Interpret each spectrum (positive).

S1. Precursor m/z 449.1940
155.0103 = 100; 136.9998 = 76; 313.2737 = 63; 449.1927 = 51 C25H30NaO6+ precursor; 98.9841 = 37; 57.0703 = 28 C4H9+; 71.0858 = 26 C5H11+; 57.0340 = 18 C3H5O+; 95.0853 = 16 C7H11+; 193.0260 = 15 C11H6NaO2+; 211.0368 = 14 C11H8NaO3+; 85.1012 = 13 C6H13+; 83.0856 = 11 C6H11+; 81.0699 = 10 C6H9+
Tentatively CCCCCc1cc2cc(O)cc(Oc3c(O)cc(O)cc3CCCCC)c2c(=O)o1 (C25H30O6, [M+Na]+). This ion alone may not settle the call. (p = 0.63). Retention 6.4 min.

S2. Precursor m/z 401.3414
383.3310 = 100 C27H43O+; 115.0364 = 38; 401.3427 = 20 C27H45O2+ precursor; 81.0699 = 17 C6H9+; 145.1011 = 16 C11H13+; 213.1637 = 15 C16H21+; 95.0855 = 15 C7H11+; 255.2102 = 13 C19H27+; 159.1167 = 12 C12H15+; 227.1788 = 11 C17H23+; 69.0702 = 11 C5H9+; 173.1322 = 10 C13H17+; 199.1473 = 9 C15H19+; 109.1014 = 9 C8H13+
[M+H-2H2O]+ of C27H48O4; a weak lead is 5beta-cholestane-3alpha,7alpha,12alpha,26-tetrol, CC(CO)CCCC(C)C1CCC2C3C(O)CC4CC(O)CCC4(C)C3CC(O)C12C or something close to it. Likely class: Steroids and steroid derivatives. (p = 0.57). Retention 6.0 min.
Candidates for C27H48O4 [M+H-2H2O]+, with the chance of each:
  5beta-cholestane-3alpha,7alpha,12alpha,26-tetrol, CC(CO)CCCC(C)C1CCC2C3C(O)CC4CC(O)CCC4(C)C3CC(O)C12C 0.45
  other 0.55

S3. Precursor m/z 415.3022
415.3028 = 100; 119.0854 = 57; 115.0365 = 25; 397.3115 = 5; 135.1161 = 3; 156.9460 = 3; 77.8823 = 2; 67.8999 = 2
Low-mass fragments fit 119.0854 C9H11+. Retention 6.4 min.

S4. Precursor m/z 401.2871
401.2873 = 100 C20H42NaO6+ precursor; 115.0363 = 33 C3H8NaO3+; 383.3306 = 15; 81.0698 = 8 C6H9+; 69.0700 = 7 C5H9+; 109.1018 = 6 C8H13+; 158.8467 = 6; 330.2642 = 5; 255.2110 = 5; 312.9485 = 5; 108.9897 = 5; 119.1352 = 5; 58.0482 = 4
C20H42NaO6+; most likely C20H42O6 as [M+Na]+. No structure assigned. This scan alone may not settle the call. (p = 0.80). Retention 6.1 min.

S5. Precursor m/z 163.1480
113.9636 = 100; 163.1479 = 95 C12H19+ precursor; 107.0855 = 57 C8H11+; 81.0699 = 45 C6H9+; 131.9743 = 36; 95.0854 = 36 C7H11+; 72.9374 = 33; 121.1012 = 31 C9H13+; 93.0699 = 27 C7H9+; 105.0336 = 14; 90.9475 = 13; 79.0544 = 10 C6H7+; 83.0857 = 10 C6H11+; 69.0702 = 10 C5H9+
Ion formula C12H19+; adduct and structure open. (p = 0.99). Retention 6.8 min.

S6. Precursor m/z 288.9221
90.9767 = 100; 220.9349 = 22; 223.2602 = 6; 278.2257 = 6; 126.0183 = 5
Likely inorganic or metal-containing ion. (p = 0.65). Retention 6.2 min.

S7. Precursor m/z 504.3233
375.1714 = 100 C21H28O4P+; 431.2343 = 39 C25H36O4P+; 319.1098 = 33 C17H20O4P+; 57.0703 = 18 C4H9+; 487.2975 = 16 C29H44O4P+; 263.0459 = 14 C13H12O4P+; 233.9272 = 6; 148.8471 = 5; 145.9616 = 5; 95.8733 = 5; 79.0803 = 5; 52.0252 = 4
Tentatively CC(C)(C)c1cc2c(c(C(C)(C)C)c1)OP(=O)(O)Oc1c(cc(C(C)(C)C)cc1C(C)(C)C)C2 (C29H43O4P, [M+NH4]+). (p = 0.62). Retention 7.3 min.
Candidates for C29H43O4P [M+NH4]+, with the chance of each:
  CC(C)(C)c1cc2c(c(C(C)(C)C)c1)OP(=O)(O)Oc1c(cc(C(C)(C)C)cc1C(C)(C)C)C2 0.62
  other 0.38

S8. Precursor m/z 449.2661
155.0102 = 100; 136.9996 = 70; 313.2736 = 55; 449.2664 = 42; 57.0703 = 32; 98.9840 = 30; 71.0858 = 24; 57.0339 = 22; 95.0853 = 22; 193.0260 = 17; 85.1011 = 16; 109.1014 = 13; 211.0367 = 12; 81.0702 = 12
Formula candidates: C22H42O7P+ (score 0.45, explains 95%). Low-mass fragments fit 109.1014 C8H13+, 95.0853 C7H11+, 85.1011 C6H13+, 81.0702 C6H9+, 71.0858 C5H11+, 57.0703 C4H9+, 57.0339 C3H5O+. Retention 6.4 min.

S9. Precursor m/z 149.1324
149.1324 = 100 C11H17+ precursor; 121.0283 = 65; 93.0698 = 55 C7H9+; 107.0854 = 42 C8H11+; 81.0700 = 36 C6H9+; 121.1010 = 23 C9H13+; 65.0389 = 16 C5H5+; 79.0542 = 15 C6H7+; 69.0700 = 10 C5H9+; 93.0332 = 9; 121.0393 = 9; 67.0545 = 8 C5H7+; 95.0857 = 5 C7H11+; 111.0440 = 5
Ion formula C11H17+; adduct and structure open. (p = 1.00). Retention 6.8 min.

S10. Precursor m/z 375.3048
86.0601 = 100; 145.1011 = 79 C11H13+; 375.3038 = 39 C28H39+ precursor; 159.1169 = 28 C12H15+; 119.0856 = 24 C9H11+; 69.0701 = 14 C5H9+; 249.1638 = 14 C19H21+; 230.1534 = 8; 157.1010 = 7 C12H13+; 250.1711 = 6; 83.0856 = 6 C6H11+; 57.0703 = 4 C4H9+; 117.0697 = 4 C9H9+; 131.0858 = 4 C10H11+
Ion formula C28H39+; adduct and structure open. This scan alone may not settle the call. (p = 0.96). Retention 7.4 min.

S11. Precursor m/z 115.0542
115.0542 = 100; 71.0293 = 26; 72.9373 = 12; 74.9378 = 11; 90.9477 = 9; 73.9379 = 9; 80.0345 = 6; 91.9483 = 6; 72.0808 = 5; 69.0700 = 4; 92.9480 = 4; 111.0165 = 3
No confident match or formula. Retention 7.4 min.

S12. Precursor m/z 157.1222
69.0702 = 100 C5H9+; 97.1012 = 53 C7H13+; 139.1116 = 48 C9H15O+; 121.1011 = 43 C9H13+; 81.0700 = 42 C6H9+; 55.0547 = 37 C4H7+; 93.0699 = 34 C7H9+; 95.0855 = 28 C7H11+; 97.0648 = 22 C6H9O+; 111.1168 = 14 C8H15+; 67.0546 = 13 C5H7+; 79.0544 = 12 C6H7+; 83.0493 = 10 C5H7O+; 57.0703 = 10 C4H9+
[M+H]+ of C9H16O2; a weak lead is Delta-nonalactone, CCCCC1CCCC(=O)O1 or something close to it. Likely class: Lactones. (p = 0.50). Retention 7.0 min.
Candidates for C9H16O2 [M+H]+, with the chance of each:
  Delta-nonalactone, CCCCC1CCCC(=O)O1 0.14
  -Nonanolactone, CCCCCC1CCC(=O)O1 0.14
  3-Methyl-4-octanolide, CCCCC1OC(=O)CC1C 0.05
  4-Hydroxynonenal, CCCCCC(O)C=CC=O 0.03
  other 0.64

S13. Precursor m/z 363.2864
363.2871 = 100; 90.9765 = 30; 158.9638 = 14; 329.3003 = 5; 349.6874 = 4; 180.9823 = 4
Ion formula C21H40NaO3+; adduct and structure open. This ion alone may not settle the call. Retention 7.2 min.

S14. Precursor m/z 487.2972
375.1718 = 100 C21H28O4P+; 319.1093 = 45 C17H20O4P+; 263.0466 = 34 C13H12O4P+; 57.0704 = 29 C4H9+; 431.2348 = 17 C25H36O4P+
Tentatively CC(C)(C)c1cc2c(c(C(C)(C)C)c1)OP(=O)(O)Oc1c(cc(C(C)(C)C)cc1C(C)(C)C)C2 (C29H43O4P, [M+H]+). (p = 0.54). Retention 7.3 min.
Candidates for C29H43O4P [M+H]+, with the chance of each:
  CC(C)(C)c1cc2c(c(C(C)(C)C)c1)OP(=O)(O)Oc1c(cc(C(C)(C)C)cc1C(C)(C)C)C2 0.54
  CC(C)(C)c1ccc2c(C(C)(C)C)c1Cc1c(C(C)(C)C)ccc(c1C(C)(C)C)OP(=O)(O)O2 0.04
  COP1(=O)Oc2c(cc(C(C)(C)C)cc2C(C)(C)C)-c2cc(C(C)(C)C)cc(C(C)(C)C)c2O1 0.04
  CC(C)(C)c1cc2c(c(C(C)(C)C)c1)Cc1c(cc(C(C)(C)C)cc1C(C)(C)C)OP(=O)(O)O2 0.04
  other 0.34

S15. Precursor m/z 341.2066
341.2061 = 100 C17H29N2O5+ precursor; 323.1953 = 20 C17H27N2O4+; 62.9821 = 16; 191.1792 = 5 C14H23+; 323.2724 = 5; 109.1010 = 4 C8H13+; 95.0851 = 4 C7H11+; 121.1008 = 4 C9H13+; 81.0703 = 4 C6H9+; 133.1006 = 3 C10H13+; 147.1154 = 3; 253.1038 = 3; 198.0062 = 3; 190.1751 = 3
Best ion formula, uncertain: C17H29N2O5+. This scan alone may not settle the call. (p = 0.81). Retention 6.4 min.

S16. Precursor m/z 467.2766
313.2734 = 100 C19H37O3+; 155.0103 = 48 C3H8O5P+; 57.0704 = 21 C4H9+; 71.0858 = 19 C5H11+; 95.0854 = 17 C7H11+; 98.9840 = 13 H4O4P+; 81.0701 = 13 C6H9+; 85.1012 = 12 C6H13+; 109.1011 = 10 C8H13+; 83.0855 = 9 C6H11+; 449.2643 = 9; 69.0702 = 8 C5H9+; 136.9999 = 7 C3H6O4P+; 57.0340 = 5 C3H5O+
Best ion formula, uncertain: C22H44O8P+. Likely class: Glycerophospholipids. (p = 0.68). Retention 6.4 min.

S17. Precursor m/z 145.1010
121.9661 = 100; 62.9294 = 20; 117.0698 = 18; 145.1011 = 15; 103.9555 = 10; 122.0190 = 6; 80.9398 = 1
Ion formula C11H13+; adduct and structure open. This scan alone may not settle the call. Much of the strong signal is not assigned to this ion. Retention 7.4 min.

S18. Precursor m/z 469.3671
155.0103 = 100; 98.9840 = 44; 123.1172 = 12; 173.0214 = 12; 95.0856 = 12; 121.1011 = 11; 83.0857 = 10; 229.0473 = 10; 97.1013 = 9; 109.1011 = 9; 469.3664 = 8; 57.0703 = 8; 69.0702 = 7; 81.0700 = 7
Best ion formula, uncertain: C31H49O3+. This scan alone may not settle the call. Much of the strong signal is not assigned to this ion. Retention 6.7 min.

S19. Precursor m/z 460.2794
417.2376 = 100 C19H39NaO6P+; 176.9923 = 34 C3H7NaO5P+; 119.0856 = 21 C9H11+; 460.2844 = 8 C21H44NNaO6P+ precursor; 399.2290 = 7; 345.3176 = 6; 211.9031 = 6; 140.9918 = 5; 136.9847 = 5; 77.8886 = 5; 61.9463 = 5
Tentatively the lipid LPE O-16:1 (C21H44NO6P, [M+Na]+). (p = 0.52). Retention 6.4 min.

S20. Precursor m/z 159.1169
159.1167 = 100 C12H15+ precursor; 131.0854 = 52 C10H11+; 90.9766 = 33; 100.0757 = 13; 117.9594 = 11; 117.0697 = 10 C9H9+; 130.0775 = 6 C10H10+•; 135.9702 = 5; 144.0933 = 4; 76.9333 = 4; 72.0445 = 3; 57.0703 = 3 C4H9+; 78.9378 = 3; 78.0995 = 3
Ion formula C12H15+; adduct and structure open. This scan alone may not settle the call. (p = 0.98). Retention 7.4 min.

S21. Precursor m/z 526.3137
341.3049 = 100 C21H41O3+; 88.0394 = 60 C3H6NO2+; 155.0103 = 31 C3H8O5P+; 106.0498 = 30 C3H8NO3+; 57.0704 = 15 C4H9+; 71.0859 = 13 C5H11+; 98.9843 = 12 H4O4P+; 354.2992 = 9 C21H40NO3+; 60.0449 = 9 C2H6NO+; 85.1012 = 9 C6H13+; 421.2704 = 9 C21H42O6P+; 173.0213 = 8 C3H10O6P+; 227.1993 = 8; 95.0856 = 7 C7H11+
Tentatively the lipid LPS 18:0 (C24H48NO9P, [M+H]+). (p = 0.69). Retention 6.8 min.

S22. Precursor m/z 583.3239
155.0103 = 100 C3H8O5P+; 341.3050 = 80 C21H41O3+; 98.9843 = 24 H4O4P+; 57.0703 = 21 C4H9+; 95.0857 = 18 C7H11+; 71.0857 = 17 C5H11+; 83.0856 = 11 C6H11+; 317.0639 = 11 C9H18O10P+; 85.1014 = 9 C6H13+; 123.1167 = 8 C9H15+; 500.3834 = 7; 109.1014 = 7 C8H13+; 495.6756 = 7; 229.9147 = 7
Likely the lipid LPI 18:0 (C27H53O12P, [M+H-H2O]+). (p = 0.81). Retention 6.7 min.

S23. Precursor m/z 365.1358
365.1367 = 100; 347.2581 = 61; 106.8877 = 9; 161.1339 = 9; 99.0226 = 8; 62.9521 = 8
Best ion formula, uncertain: C20H22NaO5+. This scan alone may not settle the call. Retention 6.6 min.

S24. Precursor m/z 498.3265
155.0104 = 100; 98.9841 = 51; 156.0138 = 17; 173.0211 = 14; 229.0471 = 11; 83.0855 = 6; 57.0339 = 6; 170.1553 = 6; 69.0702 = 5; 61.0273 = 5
Likely the lipid LPG O-18:1 (C24H49O8P, [M+H]+). The selected precursor is its M+1 isotope peak. (p = 0.85). Retention 7.4 min.

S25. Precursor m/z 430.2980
120.0807 = 100 C8H10N+; 166.0859 = 54 C9H12NO2+; 166.0534 = 29 C5H12NO3S+; 366.3013 = 25 C22H40NO3+; 74.0237 = 11 C2H4NO2+; 56.0499 = 11 C3H6N+; 75.0263 = 9 C3H7S+; 90.9765 = 8; 158.9635 = 8; 226.9513 = 6; 384.3264 = 5; 320.2950 = 4 C21H38NO+; 95.0856 = 4 C7H11+; 149.0264 = 4 C5H9O3S+
C23H44NO4S+; most likely C23H43NO4S as [M+H]+. No structure assigned. This scan alone may not settle the call. (p = 0.89). Retention 7.1 min.

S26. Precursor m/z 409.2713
169.0260 = 100 C4H10O5P+; 112.9998 = 83 CH6O4P+; 95.0855 = 23 C7H11+; 109.1009 = 18 C8H13+; 83.0856 = 17 C6H11+; 69.0702 = 16 C5H9+; 97.1012 = 13 C7H13+; 57.0339 = 11 C3H5O+; 81.0699 = 9 C6H9+; 123.1170 = 8 C9H15+; 149.1321 = 7 C11H17+; 219.2106 = 7 C16H27+; 111.1169 = 7 C8H15+; 57.0704 = 6 C4H9+
C20H42O6P+; most likely C20H41O6P as [M+H]+. No structure assigned. (p = 0.88). Retention 7.3 min.
Candidates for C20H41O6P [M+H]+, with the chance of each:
  CCCCCCCCCCCCCCCC1OCC(COP(=O)(O)OC)O1 (in silico) 0.19
  other 0.81

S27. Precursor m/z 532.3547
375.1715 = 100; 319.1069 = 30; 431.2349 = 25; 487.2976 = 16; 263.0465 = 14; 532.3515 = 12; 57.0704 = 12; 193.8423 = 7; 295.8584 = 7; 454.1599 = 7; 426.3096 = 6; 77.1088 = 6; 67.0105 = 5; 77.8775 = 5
Precursor loses C2H7N to 487.2976. Low-mass fragments fit 57.0704 C4H9+. Retention 7.3 min.

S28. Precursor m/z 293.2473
81.0700 = 100 C6H9+; 95.0855 = 97 C7H11+; 67.0545 = 62 C5H7+; 109.1011 = 45 C8H13+; 123.1167 = 30 C9H15+; 293.2455 = 20 C19H33O2+ precursor; 135.1167 = 14 C10H15+; 137.1324 = 14 C10H17+; 107.0854 = 14 C8H11+; 121.1011 = 13 C9H13+; 173.1323 = 11; 261.2214 = 10 C18H29O+; 159.1168 = 10 C12H15+; 79.0544 = 10 C6H7+
Tentatively the lipid FA 18:3 methyl ester (C19H32O2, [M+H]+). (p = 0.59). Retention 7.3 min.

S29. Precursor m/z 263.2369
263.2367 = 100 C18H31O+ precursor; 95.0855 = 60 C7H11+; 81.0699 = 55 C6H9+; 245.2262 = 53 C18H29+; 109.1010 = 45 C8H13+; 67.0545 = 29 C5H7+; 133.1013 = 26 C10H13+; 123.1170 = 23 C9H15+; 121.1015 = 22 C9H13+; 135.1170 = 22 C10H15+; 147.1162 = 19 C11H15+; 175.1485 = 16 C13H19+; 149.1328 = 16 C11H17+; 119.0855 = 16 C9H11+
Ion formula C18H31O+; adduct and structure open. (p = 1.00). Retention 6.6 min.

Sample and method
Source given for the study: environmental samples
Mass spectrometer: Q Exactive
Preparation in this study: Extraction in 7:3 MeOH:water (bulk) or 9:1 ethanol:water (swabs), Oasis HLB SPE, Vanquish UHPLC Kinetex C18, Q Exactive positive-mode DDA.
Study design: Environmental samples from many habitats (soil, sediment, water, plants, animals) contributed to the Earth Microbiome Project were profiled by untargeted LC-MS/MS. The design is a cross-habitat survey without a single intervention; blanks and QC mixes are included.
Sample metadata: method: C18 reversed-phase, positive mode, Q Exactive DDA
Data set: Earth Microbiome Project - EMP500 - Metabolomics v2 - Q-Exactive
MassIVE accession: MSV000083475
